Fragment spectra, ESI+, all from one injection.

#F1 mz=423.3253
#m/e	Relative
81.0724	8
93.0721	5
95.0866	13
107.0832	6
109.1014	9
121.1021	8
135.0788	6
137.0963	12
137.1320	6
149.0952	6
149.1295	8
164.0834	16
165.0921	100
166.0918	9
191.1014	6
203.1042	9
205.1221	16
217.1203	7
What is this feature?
Composition C29H43O2+; not identified further. A better scan would help confirm this. Elutes at 9.8 min.

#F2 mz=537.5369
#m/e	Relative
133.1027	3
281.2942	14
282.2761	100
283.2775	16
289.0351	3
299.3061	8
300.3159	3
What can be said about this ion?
Composition C34H69N2O2+; not identified further. A better scan would help confirm this. Much of the strong signal is not assigned to this ion. Elutes at 10.1 min.

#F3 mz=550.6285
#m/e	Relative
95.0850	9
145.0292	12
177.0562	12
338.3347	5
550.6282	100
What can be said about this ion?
Ion formula probably C38H80N+. Elutes at 10.3 min.

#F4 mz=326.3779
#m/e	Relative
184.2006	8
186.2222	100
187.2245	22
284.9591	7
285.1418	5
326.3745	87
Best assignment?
Candidate ion formulas, none certain: C22H48N+ (score 0.50, explains 44%). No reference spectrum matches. Elutes at 13.1 min.

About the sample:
Species: Mus musculus
MS platform: maXis
Preparation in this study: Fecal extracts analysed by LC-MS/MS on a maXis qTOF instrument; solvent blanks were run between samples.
Material: feces
Method: maXis qTOF, LC-MS/MS
Treatment: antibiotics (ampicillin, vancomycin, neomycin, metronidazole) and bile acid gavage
Time: 48 hours
Study: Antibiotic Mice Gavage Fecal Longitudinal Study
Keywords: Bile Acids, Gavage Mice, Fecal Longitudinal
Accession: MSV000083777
